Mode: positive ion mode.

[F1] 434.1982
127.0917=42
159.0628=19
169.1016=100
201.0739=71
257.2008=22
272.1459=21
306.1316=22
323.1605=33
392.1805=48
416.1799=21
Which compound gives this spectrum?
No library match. No formula scored well. Losses from the precursor: C6H10O5 to 272.1459. RT = 1.4 min

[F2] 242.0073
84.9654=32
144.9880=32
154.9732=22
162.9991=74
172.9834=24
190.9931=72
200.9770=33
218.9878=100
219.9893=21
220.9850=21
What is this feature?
Reads as inorganic or metal-containing ion. Confidence 0.80. RT = 0.3 min

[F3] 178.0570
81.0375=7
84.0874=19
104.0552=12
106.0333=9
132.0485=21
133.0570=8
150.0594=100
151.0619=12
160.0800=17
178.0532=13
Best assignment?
Likely formula C6H11NO3S ([M+H]+, ion C6H12NO3S+). Confidence 0.87. RT = 0.9 min.
Possible structures for C6H11NO3S [M+H]+ (probability): N-formyl-l-methionine, CSCCC(NC=O)C(=O)O (0.11); 2-acetamido-4-sulfanylbutanoic acid, CC(=O)NC(CCS)C(=O)O (0.07); other (0.82)
Peaks: 106.0333 C3H8NOS+ (C3H4O2 lost); 132.0485 C5H10NOS+ (CH2O2 lost); 150.0594 C5H12NO2S+ (CO lost); 178.0532 C6H12NO3S+ precursor

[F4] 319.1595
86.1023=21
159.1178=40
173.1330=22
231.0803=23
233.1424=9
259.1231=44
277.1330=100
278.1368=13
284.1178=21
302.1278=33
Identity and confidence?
Reads as metal adduct ion. Confidence 0.55. RT = 3.0 min

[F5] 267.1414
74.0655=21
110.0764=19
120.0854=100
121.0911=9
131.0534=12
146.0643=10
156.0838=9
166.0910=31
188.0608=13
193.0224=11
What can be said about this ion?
Best ion formula, uncertain: C18H19O2+. The call may need more than this one scan. Much of the strong signal is not assigned to this ion. RT = 2.3 min

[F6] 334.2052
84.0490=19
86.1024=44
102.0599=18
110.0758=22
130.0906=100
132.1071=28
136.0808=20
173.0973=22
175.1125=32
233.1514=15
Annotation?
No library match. No formula scored well. RT = 2.7 min

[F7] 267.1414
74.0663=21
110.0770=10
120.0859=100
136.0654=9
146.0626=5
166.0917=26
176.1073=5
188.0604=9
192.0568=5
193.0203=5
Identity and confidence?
Best ion formula, uncertain: C18H19O2+. The call may need more than this one scan. Much of the strong signal is not assigned to this ion. RT = 2.4 min

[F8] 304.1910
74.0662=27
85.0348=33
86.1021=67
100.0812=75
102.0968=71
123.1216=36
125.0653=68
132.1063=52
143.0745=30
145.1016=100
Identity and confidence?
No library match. No formula scored well. RT = 2.6 min

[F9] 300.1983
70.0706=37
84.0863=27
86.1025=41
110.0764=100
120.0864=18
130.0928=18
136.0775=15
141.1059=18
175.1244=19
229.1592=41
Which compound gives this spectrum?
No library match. No formula scored well. By mass alone: 136.0775 C8H10NO+. Commonly read as 136.0775 (tyrosine immonium), though other structures fit. RT = 2.8 min

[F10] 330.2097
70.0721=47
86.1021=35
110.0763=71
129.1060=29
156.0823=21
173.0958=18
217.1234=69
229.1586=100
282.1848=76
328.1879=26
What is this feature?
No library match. No formula scored well. By mass alone: 156.0823 C11H10N+. RT = 2.8 min

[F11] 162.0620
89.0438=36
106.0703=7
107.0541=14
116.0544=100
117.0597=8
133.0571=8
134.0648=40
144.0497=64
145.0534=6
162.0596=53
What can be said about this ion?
Likely formula C6H11NO2S ([M+H]+, ion C6H12NO2S+). Confidence 0.83. RT = 2.8 min.
Peaks: 89.0438 C4H9S+ (C2H3NO2 lost); 106.0703 C4H12NS+ (C2O2 lost); 107.0541 C4H11OS+ (C2HNO lost); 116.0544 C5H10NS+ (CH2O2 lost); 134.0648 C5H12NOS+ (CO lost); 144.0497 C6H10NOS+ (H2O lost); 162.0596 C6H12NO2S+ precursor

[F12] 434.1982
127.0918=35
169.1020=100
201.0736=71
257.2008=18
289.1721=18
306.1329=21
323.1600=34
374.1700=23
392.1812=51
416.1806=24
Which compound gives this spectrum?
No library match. Tentative formulas, best first: C21H28N3O7+ 0.11. RT = 1.2 min

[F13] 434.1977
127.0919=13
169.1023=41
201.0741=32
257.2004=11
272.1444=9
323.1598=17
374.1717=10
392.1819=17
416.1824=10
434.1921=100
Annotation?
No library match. No formula scored well. Losses from the precursor: C6H10O5 to 272.1444. By mass alone: 169.1023 C13H13+. RT = 1.0 min

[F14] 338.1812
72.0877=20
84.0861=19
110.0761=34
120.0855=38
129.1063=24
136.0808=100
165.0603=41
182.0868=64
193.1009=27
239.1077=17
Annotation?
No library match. No formula scored well. RT = 2.8 min

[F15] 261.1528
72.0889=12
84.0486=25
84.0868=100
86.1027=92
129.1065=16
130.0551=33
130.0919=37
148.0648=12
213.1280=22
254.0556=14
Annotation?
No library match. No formula scored well. RT = 0.7 min

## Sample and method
Sample origin: Mus musculus
Acquired on: impact
Preparation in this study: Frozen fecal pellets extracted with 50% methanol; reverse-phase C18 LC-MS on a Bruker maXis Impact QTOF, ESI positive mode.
Run details: material: feces; time: day 14 post-infection; treatment: uninfected control; health: healthy; latitude and longitude as deposited: 32.84 N, 117.26 W; extract: 50% methanol; method: LC-MS C18 positive ESI, maXis Impact; infection phase: post
